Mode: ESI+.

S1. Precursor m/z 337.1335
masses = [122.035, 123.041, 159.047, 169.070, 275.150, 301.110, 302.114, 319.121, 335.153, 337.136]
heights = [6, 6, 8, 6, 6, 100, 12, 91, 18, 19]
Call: Neutral losses: H2O to 319.121. By mass alone: 122.035 C5H4N3O+. Retention 1.2 min.

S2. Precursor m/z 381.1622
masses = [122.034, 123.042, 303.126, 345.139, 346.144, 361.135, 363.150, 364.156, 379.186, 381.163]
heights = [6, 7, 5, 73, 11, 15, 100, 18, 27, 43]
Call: Neutral losses: H2O to 363.150, 2 H2O to 345.139. Retention 2.2 min.

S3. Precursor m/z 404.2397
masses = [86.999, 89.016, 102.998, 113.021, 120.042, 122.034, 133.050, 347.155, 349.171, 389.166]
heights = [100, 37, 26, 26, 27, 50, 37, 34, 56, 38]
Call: By mass alone: 122.034 C5H4N3O+. Retention 2.3 min.

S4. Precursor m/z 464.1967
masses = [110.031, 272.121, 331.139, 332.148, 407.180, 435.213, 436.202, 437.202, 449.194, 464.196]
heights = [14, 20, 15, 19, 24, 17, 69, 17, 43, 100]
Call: Neutral losses: CO to 436.202. Retention 2.4 min.

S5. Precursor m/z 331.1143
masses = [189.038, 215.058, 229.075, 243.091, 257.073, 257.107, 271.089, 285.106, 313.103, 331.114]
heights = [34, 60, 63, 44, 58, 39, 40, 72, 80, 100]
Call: Neutral losses: H2O to 313.103. Retention 2.5 min.

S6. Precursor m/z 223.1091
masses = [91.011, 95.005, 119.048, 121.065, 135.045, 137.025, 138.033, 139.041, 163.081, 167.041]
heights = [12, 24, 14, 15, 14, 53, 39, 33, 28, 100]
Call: By mass alone: 121.065 C8H9O+. Retention 2.5 min.

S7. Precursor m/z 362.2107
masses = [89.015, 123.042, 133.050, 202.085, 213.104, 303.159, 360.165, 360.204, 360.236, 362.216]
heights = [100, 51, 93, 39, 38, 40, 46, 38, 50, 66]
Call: By mass alone: 133.050 C5H9O4+. Retention 2.5 min.

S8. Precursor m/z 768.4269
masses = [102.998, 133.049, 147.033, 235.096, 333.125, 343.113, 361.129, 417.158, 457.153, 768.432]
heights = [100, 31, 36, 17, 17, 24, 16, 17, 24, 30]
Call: By mass alone: 133.049 C5H9O4+. Retention 2.6 min.

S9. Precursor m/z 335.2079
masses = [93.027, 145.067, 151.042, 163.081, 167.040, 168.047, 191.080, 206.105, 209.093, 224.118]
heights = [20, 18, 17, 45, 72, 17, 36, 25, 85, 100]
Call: No confident match or formula. Retention 2.6 min.

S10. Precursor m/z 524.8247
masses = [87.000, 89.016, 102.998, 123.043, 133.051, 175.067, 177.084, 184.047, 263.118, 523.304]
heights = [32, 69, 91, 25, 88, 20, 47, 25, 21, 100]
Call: By mass alone: 133.051 C6H5N4+. Retention 2.6 min.

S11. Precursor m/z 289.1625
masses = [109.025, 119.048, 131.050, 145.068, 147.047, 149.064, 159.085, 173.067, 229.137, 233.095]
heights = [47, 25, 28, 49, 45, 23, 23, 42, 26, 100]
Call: Not annotated. Retention 2.7 min.

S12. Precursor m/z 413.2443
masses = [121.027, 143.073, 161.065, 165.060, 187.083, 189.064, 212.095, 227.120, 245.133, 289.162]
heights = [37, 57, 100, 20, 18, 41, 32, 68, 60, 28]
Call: Unassigned. Retention 3.0 min.

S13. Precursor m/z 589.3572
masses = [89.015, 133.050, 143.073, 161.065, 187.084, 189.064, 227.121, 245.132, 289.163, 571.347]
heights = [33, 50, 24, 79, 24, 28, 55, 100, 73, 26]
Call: Neutral losses: H2O to 571.347. By mass alone: 133.050 C6H5N4+. Retention 3.0 min.

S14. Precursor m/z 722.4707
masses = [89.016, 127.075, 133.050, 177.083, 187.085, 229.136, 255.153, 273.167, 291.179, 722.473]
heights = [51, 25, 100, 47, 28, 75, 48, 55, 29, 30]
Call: By mass alone: 133.050 C6H5N4+, 127.075 C7H11O2+. Retention 3.1 min.

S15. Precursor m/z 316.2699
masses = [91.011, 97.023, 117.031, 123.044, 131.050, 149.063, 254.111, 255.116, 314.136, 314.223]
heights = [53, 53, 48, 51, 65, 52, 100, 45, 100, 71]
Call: Unknown. Retention 3.5 min.

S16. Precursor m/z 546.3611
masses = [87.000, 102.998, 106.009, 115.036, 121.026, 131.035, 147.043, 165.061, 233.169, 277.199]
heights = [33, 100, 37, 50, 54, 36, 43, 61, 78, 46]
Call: No annotation. Retention 3.5 min.

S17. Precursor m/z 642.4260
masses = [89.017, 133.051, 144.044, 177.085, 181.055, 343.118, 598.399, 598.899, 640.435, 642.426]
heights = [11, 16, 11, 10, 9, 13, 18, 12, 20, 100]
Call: By mass alone: 144.044 C9H6NO+, 133.051 C6H5N4+. Retention 4.4 min.

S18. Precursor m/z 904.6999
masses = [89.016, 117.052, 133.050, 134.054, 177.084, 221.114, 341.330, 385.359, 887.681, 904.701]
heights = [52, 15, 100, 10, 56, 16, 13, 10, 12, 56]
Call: By mass alone: 133.050 C6H5N4+. Retention 4.5 min.

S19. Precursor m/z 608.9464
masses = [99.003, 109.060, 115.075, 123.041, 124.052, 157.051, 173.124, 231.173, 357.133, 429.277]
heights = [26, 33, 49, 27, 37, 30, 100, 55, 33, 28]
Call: By mass alone: 157.051 C8H5N4+, 115.075 C6H11O2+. Retention 4.9 min.

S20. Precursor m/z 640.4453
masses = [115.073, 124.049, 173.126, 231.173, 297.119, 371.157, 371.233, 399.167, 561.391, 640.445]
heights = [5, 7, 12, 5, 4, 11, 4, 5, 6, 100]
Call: Unassigned. Retention 5.0 min.

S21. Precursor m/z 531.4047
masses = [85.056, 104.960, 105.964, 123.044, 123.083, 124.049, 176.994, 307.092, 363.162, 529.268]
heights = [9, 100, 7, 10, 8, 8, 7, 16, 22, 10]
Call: Tentative composition C33H55O5+. Some main peaks are unassigned, so the spectrum may be mixed. Retention 5.1 min.

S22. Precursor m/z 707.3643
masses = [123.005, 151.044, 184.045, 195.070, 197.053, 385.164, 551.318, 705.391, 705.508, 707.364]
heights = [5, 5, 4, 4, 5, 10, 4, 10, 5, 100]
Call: Not annotated. Retention 5.5 min.

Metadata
Sample origin: Pseudo-nitzschia multistriata
Mass spectrometer: impact HD
Run details: material: culture supernatant (exometabolome); extract: methanol; C18 solid phase extraction
Title: Pseudo-nitzschia multistriata
Tags: Pseudo-nitzschia, Natural Products, Endometabolome, Exometabolome
